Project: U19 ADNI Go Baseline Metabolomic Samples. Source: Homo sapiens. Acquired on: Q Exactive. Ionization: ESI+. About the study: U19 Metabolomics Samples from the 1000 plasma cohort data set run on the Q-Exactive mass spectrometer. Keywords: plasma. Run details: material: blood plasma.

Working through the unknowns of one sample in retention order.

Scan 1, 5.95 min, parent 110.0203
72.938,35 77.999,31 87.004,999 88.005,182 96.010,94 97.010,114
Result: Probably not a sample metabolite as such: magnesium adduct ion, MgC2H4N3O+.

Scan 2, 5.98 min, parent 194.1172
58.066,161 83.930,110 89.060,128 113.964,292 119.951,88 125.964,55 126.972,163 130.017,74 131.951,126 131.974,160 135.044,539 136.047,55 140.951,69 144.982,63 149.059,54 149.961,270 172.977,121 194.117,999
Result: Ion formula C11H16NO2+; adduct and structure open. This scan alone may not settle the call.

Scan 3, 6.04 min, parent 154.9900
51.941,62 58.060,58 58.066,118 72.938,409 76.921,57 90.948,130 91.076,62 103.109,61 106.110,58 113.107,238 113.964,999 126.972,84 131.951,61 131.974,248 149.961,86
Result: Likely inorganic or metal-containing ion.

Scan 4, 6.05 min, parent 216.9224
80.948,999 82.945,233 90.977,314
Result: Probably not a sample metabolite as such: salt cluster ion, C2O2ClF3Na3+.

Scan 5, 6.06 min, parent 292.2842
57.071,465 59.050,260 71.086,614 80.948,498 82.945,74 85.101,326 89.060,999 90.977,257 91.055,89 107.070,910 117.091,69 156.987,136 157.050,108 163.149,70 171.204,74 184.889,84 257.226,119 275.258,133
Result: [M+NH4]+ of C16H34O3; a weak lead is 2-(2-dodecoxyethoxy)ethanol, CCCCCCCCCCCCOCCOCCO or something close to it. Class: Organooxygen compounds.
Peak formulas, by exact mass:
  57.071 C4H9+
  59.050 C3H7O+
  71.086 C5H11+
  85.101 C6H13+
  107.070 C4H11O3+
  117.091 C6H13O2+
  275.258 C16H35O3+ loss of NH3
Possible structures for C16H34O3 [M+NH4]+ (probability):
  2-(2-dodecoxyethoxy)ethanol, CCCCCCCCCCCCOCCOCCO, p=57%
  something else, p=43%

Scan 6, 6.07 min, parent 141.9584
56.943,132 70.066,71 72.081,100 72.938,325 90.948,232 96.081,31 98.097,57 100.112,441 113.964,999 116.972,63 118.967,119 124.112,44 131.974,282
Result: Likely inorganic or metal-containing ion. This scan alone may not settle the call.

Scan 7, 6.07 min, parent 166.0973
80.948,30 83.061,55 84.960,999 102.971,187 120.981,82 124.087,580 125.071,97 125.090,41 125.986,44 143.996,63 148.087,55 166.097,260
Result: Ion C8H12N3O+, likely [M+H]+ of C8H11N3O; structure open. Much of the strong signal is not assigned to this ion.

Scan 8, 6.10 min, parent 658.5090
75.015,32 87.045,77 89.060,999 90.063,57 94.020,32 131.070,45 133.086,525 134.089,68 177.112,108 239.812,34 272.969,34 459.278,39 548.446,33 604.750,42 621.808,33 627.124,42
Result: Ion C33H72NO11+, likely [M+NH4]+ of C33H68O11; structure open. Class: Organooxygen compounds.
Peak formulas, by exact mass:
  87.045 C4H7O2+
  89.060 C4H9O2+
  131.070 C6H11O3+
  133.086 C6H13O3+
  177.112 C8H17O4+
Possible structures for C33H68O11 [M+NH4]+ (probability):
  C13-Alcohol-10-ethoxylate, CCCCCCCCCCCCCOCCOCCOCCOCCOCCOCCOCCOCCOCCOCCO, p=23%
  CCCCCCCCCCCC(C)OCCOCCOCCOCCOCCOCCOCCOCCOCCOCCO, p=20%
  CC(C)CCCCCCCCCCOCCOCCOCCOCCOCCOCCOCCOCCOCCOCCO, p=5%
  something else, p=52%

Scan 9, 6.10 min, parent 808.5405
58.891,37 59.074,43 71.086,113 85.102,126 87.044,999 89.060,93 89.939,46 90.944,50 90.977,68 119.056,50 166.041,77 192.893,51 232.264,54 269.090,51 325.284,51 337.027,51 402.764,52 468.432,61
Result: By mass alone: 89.060 C4H9O2+, 87.044 C4H7O2+, 85.102 C6H13+. Formula: undetermined. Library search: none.

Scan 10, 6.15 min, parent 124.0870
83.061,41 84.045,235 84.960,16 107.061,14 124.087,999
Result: Ion formula probably C6H10N3+.

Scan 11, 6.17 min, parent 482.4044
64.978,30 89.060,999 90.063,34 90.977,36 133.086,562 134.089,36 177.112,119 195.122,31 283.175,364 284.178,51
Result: Ion C25H56NO7+, likely [M+NH4]+ of C25H52O7; structure open. Class: Organooxygen compounds.
Peak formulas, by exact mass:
  283.175 C12H27O7+
Possible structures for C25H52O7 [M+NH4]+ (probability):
  CCCCCCCCCCCCCOCCOCCOCCOCCOCCOCCO, p=27%
  CCCCCCCCCCCC(C)OCCOCCOCCOCCOCCOCCO (in silico), p=8%
  something else, p=65%

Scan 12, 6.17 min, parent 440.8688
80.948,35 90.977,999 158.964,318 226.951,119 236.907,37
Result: Likely inorganic or metal-containing ion.

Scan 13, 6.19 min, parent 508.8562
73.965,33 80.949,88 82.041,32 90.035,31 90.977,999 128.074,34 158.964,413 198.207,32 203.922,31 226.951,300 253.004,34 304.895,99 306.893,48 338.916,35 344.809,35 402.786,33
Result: Likely inorganic or metal-containing ion.

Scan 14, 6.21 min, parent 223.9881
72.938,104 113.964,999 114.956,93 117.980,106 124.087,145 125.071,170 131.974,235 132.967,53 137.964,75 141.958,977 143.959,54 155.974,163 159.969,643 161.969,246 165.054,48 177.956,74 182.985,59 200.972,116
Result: Likely inorganic or metal-containing ion.

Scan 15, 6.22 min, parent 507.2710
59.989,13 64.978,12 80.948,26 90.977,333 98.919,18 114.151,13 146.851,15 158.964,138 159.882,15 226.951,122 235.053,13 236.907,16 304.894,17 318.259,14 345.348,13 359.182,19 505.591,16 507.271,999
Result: Ion formula C29H40NaO6+; adduct and structure open. Another ion of the same compound would help confirm this.

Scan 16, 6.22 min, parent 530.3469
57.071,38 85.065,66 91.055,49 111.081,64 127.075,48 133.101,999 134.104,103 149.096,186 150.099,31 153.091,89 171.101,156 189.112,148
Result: Ion C31H48NO6+, likely [M+NH4]+ of C31H44O6; structure open. Class: Benzene and substituted derivatives.
Peak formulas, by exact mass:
  85.065 C5H9O+
  91.055 C7H7+
  111.081 C7H11O+
  127.075 C7H11O2+
  133.101 C10H13+
  149.096 C10H13O+
  153.091 C9H13O2+
  171.101 C9H15O3+
  189.112 C9H17O4+

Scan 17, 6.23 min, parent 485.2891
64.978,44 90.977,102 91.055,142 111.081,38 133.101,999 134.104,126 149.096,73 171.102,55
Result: [M+H]+ of C29H40O6, probably CCCc1ccc(C2OC(C(O)CO)C3OC(c4ccc(CCC)cc4)OC(CCC)C3O2)cc1. Class: Benzene and substituted derivatives.
Peak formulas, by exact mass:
  91.055 C7H7+ benzyl/tropylium
  133.101 C10H13+
  149.096 C10H13O+
  171.102 C9H15O3+
Possible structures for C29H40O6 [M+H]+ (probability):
  CCCc1ccc(C2OC(C(O)CO)C3OC(c4ccc(CCC)cc4)OC(CCC)C3O2)cc1, p=72%
  something else, p=28%

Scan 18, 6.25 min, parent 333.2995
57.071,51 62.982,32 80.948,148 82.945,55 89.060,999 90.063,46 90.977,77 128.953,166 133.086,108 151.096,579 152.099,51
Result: Ion formula probably C19H41O4+. Another ion of the same compound would help confirm this.
Peak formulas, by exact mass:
  57.071 C4H9+
  151.096 C6H15O4+

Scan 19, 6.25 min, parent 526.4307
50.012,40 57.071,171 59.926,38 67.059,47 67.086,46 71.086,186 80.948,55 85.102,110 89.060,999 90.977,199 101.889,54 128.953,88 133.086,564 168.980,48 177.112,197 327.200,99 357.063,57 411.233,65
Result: [M+NH4]+ of C27H56O8; a weak lead is CCCCCCCCCCCCCOCCOCCOCCOCCOCCOCCOCCO or something close to it. Class: Organooxygen compounds.
Peak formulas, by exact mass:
  57.071 C4H9+
  71.086 C5H11+
  85.102 C6H13+
Possible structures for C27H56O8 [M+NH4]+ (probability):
  CCCCCCCCCCCCCOCCOCCOCCOCCOCCOCCOCCO, p=68%
  CC(C)CCCCCCCCCCOCCOCCOCCOCCOCCOCCOCCO, p=4%
  something else, p=28%

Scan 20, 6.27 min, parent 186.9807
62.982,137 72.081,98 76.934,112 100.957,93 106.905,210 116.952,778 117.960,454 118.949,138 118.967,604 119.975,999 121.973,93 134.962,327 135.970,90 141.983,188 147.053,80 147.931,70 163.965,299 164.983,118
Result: Likely inorganic or metal-containing ion.

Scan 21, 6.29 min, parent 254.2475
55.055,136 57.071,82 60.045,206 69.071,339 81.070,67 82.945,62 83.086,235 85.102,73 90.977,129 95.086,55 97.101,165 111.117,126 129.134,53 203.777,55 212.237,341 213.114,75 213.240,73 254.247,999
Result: Ion C16H32NO+, likely [M+H]+ of C16H31NO; structure open.
Peak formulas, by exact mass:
  55.055 C4H7+
  57.071 C4H9+
  60.045 C2H6NO+
  69.071 C5H9+
  81.070 C6H9+
  83.086 C6H11+
  85.102 C6H13+
  95.086 C7H11+
  97.101 C7H13+
  111.117 C8H15+
  212.237 C14H30N+ loss of C2H2O
  254.247 C16H32NO+ (precursor)

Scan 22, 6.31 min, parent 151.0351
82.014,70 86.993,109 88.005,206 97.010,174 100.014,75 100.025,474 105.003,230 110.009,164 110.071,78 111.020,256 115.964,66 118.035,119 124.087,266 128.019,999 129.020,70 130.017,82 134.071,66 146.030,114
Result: Probably not a sample metabolite as such: magnesium adduct ion, MgC5H7N2O2+. This scan alone may not settle the call.

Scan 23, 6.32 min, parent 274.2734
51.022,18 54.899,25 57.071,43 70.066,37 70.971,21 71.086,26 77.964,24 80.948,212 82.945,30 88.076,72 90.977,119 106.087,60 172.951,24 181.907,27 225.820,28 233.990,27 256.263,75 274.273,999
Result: Ion formula C16H36NO2+; adduct and structure open.

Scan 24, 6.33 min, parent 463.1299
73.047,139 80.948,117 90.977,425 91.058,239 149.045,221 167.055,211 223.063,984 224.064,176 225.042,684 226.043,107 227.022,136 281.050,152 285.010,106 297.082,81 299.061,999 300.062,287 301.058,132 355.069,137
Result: By mass alone: 149.045 C5H9O5+. Formula: undetermined. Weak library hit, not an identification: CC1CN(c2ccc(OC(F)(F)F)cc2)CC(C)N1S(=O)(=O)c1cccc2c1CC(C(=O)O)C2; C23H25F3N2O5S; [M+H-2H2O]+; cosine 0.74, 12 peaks.

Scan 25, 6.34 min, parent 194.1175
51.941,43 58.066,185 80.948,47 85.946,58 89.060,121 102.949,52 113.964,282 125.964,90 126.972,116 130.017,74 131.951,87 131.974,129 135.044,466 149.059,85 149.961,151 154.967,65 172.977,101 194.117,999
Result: Ion formula C11H16NO2+; adduct and structure open. This scan alone may not settle the call.
